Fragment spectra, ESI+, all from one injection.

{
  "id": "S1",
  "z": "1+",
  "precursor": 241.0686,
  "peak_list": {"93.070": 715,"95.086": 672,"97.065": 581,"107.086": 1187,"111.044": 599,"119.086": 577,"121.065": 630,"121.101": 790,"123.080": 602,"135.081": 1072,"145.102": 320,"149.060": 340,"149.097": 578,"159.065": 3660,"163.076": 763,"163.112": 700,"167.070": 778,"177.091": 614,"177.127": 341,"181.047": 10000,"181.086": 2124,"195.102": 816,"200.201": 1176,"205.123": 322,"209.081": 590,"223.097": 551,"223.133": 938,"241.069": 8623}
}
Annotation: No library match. No confident formula. By mass alone: 159.065 C7H11O4+, 123.080 C8H11O+, 111.044 C6H7O2+, 97.065 C6H9O+. RT = 5.0 min

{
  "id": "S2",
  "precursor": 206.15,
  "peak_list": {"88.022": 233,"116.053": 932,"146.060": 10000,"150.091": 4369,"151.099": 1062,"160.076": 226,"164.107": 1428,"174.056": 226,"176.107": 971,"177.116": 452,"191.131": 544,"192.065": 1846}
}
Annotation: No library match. No confident formula. RT = 5.0 min

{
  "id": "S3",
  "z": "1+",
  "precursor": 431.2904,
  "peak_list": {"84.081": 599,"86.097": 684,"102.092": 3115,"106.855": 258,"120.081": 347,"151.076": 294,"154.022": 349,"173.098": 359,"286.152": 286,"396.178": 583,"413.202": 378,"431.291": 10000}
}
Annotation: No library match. No confident formula. By mass alone: 151.076 C9H11O2+, 120.081 C8H10N+, 102.092 C5H12NO+, 86.097 C5H12N+, 84.081 C5H10N+. RT = 4.8 min

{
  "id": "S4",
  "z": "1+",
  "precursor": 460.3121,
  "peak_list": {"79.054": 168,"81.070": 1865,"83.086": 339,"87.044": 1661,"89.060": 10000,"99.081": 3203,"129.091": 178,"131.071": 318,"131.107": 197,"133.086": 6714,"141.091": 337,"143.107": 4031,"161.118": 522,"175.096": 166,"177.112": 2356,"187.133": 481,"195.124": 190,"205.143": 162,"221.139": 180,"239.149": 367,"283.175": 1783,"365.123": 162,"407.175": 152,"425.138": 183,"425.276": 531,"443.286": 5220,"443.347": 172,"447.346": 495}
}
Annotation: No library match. No confident formula. By mass alone: 161.118 C8H17O3+, 143.107 C8H15O2+, 133.086 C6H13O3+, 99.081 C6H11O+, 89.060 C4H9O2+, 87.044 C4H7O2+, 81.070 C6H9+. RT = 4.8 min

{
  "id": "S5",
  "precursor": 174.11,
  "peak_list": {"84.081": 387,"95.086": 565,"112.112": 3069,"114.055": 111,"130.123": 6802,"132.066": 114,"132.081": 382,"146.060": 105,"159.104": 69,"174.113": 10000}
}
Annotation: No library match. No confident formula. RT = 4.7 min

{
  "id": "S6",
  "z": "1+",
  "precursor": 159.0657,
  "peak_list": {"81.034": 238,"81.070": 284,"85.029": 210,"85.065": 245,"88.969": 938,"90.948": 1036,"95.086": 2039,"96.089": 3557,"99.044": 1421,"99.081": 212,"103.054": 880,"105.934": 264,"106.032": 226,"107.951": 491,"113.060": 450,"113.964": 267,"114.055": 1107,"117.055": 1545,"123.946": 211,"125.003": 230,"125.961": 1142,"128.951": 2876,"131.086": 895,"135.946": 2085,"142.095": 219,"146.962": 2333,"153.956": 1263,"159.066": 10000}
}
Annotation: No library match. No confident formula. By mass alone: 117.055 C5H9O3+, 114.055 C5H8NO2+, 113.060 C6H9O2+, 99.081 C6H11O+, 99.044 C5H7O2+, 85.065 C5H9O+, 85.029 C4H5O2+, 81.070 C6H9+, 81.034 C5H5O+. RT = 4.8 min

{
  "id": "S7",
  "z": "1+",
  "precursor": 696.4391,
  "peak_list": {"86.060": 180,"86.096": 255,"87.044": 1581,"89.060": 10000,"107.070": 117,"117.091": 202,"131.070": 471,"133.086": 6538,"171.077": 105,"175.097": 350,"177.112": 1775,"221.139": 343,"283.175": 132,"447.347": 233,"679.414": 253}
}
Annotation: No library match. No confident formula. By mass alone: 133.086 C6H13O3+, 89.060 C4H9O2+, 87.044 C4H7O2+. RT = 4.9 min

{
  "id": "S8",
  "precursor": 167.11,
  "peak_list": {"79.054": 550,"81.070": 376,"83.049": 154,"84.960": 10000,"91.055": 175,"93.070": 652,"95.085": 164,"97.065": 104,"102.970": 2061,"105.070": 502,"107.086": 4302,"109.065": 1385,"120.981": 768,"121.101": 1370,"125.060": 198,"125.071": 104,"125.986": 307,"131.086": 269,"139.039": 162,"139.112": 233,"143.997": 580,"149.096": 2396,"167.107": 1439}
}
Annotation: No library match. No confident formula. RT = 4.6 min

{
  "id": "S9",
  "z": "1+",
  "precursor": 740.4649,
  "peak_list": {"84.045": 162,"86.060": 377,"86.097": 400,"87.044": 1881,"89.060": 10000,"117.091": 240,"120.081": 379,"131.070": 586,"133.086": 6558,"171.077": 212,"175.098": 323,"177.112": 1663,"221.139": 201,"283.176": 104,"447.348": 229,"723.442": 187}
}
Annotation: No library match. No confident formula. By mass alone: 133.086 C6H13O3+, 131.070 C6H11O3+, 89.060 C4H9O2+, 87.044 C4H7O2+. RT = 5.0 min

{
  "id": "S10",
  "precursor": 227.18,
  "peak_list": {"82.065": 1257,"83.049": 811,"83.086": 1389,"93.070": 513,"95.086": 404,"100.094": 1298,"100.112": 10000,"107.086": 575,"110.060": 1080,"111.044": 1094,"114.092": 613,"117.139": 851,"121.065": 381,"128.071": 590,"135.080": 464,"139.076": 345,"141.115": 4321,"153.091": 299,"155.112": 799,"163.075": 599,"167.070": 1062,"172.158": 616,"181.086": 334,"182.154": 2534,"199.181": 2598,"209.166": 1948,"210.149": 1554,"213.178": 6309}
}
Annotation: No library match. No confident formula. By mass alone: 107.086 C8H11+, 93.070 C7H9+, 83.086 C6H11+. RT = 4.6 min

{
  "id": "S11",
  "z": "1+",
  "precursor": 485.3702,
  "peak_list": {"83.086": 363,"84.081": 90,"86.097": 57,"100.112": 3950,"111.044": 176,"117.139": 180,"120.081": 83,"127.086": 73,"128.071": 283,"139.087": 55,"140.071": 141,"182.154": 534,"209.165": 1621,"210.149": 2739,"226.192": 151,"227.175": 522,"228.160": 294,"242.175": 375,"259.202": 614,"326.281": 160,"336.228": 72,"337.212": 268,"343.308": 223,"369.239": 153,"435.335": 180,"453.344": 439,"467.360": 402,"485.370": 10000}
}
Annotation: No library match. No confident formula. By mass alone: 128.071 C6H10NO2+, 100.112 C6H14N+, 83.086 C6H11+. RT = 4.6 min

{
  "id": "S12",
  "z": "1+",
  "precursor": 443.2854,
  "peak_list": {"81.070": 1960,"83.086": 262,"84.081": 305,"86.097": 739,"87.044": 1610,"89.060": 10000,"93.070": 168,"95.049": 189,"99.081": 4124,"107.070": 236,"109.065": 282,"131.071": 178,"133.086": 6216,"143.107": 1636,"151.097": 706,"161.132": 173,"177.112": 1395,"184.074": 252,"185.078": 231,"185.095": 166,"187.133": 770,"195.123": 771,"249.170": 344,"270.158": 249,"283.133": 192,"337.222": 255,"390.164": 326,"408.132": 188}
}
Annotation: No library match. No confident formula. By mass alone: 151.097 C6H15O4+, 143.107 C8H15O2+, 133.086 C6H13O3+, 99.081 C6H11O+, 89.060 C4H9O2+, 87.044 C4H7O2+, 86.097 C5H12N+, 81.070 C6H9+. RT = 4.9 min

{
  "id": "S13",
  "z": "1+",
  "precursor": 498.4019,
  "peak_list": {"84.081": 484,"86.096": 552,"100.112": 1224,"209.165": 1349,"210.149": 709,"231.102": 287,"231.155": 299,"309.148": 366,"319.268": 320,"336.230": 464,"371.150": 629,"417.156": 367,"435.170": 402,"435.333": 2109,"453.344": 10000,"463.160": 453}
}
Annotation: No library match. No confident formula. By mass alone: 100.112 C6H14N+, 86.096 C5H12N+. RT = 4.7 min

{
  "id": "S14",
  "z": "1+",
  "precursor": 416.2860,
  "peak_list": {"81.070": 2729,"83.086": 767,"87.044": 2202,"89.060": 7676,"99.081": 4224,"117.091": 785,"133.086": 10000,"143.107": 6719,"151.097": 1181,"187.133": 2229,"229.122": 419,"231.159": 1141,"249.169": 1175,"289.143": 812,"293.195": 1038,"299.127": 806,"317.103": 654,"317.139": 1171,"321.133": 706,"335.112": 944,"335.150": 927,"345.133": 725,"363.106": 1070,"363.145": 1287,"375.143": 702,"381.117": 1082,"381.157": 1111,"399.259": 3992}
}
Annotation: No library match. No confident formula. By mass alone: 151.097 C6H15O4+, 143.107 C8H15O2+, 133.086 C6H13O3+, 117.091 C6H13O2+, 99.081 C6H11O+, 89.060 C4H9O2+, 87.044 C4H7O2+, 83.086 C6H11+, 81.070 C6H9+. RT = 4.7 min

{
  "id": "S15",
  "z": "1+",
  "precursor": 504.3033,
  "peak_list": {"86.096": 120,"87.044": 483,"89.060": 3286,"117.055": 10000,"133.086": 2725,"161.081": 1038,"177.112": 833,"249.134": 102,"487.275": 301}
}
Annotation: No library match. No confident formula. By mass alone: 161.081 C7H13O4+, 133.086 C6H13O3+, 117.055 C5H9O3+, 89.060 C4H9O2+. RT = 4.8 min

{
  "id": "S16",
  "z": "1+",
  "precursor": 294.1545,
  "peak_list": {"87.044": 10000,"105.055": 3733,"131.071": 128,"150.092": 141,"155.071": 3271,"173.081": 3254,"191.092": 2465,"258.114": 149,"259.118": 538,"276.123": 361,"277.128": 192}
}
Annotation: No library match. No confident formula. By mass alone: 173.081 C8H13O4+, 105.055 C4H9O3+, 87.044 C4H7O2+. RT = 5.0 min

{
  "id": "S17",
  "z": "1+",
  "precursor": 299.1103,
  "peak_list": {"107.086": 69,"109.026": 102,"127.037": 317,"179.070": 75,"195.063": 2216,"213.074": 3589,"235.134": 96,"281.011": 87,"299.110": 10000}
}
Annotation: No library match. No confident formula. RT = 5.0 min

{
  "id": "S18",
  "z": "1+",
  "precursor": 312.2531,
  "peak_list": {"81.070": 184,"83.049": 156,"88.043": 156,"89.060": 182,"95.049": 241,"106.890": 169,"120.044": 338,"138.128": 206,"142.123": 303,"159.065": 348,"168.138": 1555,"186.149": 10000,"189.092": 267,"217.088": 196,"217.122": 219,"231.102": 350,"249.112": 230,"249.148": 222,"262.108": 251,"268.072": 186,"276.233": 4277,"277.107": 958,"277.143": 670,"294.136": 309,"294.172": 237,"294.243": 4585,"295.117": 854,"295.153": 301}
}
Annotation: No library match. No confident formula. RT = 5.0 min

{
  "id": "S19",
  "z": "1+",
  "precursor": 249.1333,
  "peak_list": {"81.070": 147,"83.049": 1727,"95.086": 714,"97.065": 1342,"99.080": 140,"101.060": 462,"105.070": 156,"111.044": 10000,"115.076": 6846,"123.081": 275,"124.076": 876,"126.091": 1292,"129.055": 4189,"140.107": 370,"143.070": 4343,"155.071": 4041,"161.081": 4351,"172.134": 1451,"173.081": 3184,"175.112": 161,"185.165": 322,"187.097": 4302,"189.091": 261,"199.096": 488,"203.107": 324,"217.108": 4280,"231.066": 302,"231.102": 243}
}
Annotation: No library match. No confident formula. By mass alone: 173.081 C8H13O4+, 172.134 C9H18NO2+, 161.081 C7H13O4+, 143.070 C7H11O3+, 129.055 C6H9O3+, 126.091 C7H12NO+, 124.076 C7H10NO+, 115.076 C6H11O2+, 97.065 C6H9O+, 95.086 C7H11+, 83.049 C5H7O+. RT = 4.8 min

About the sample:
Source given for the study: environmental samples
Instrument: Q Exactive
Sample metadata: setting: coral reef, Moorea; material: reef seawater dissolved organic matter (PPL extract); extract: solid-phase extraction (PPL)
Dataset: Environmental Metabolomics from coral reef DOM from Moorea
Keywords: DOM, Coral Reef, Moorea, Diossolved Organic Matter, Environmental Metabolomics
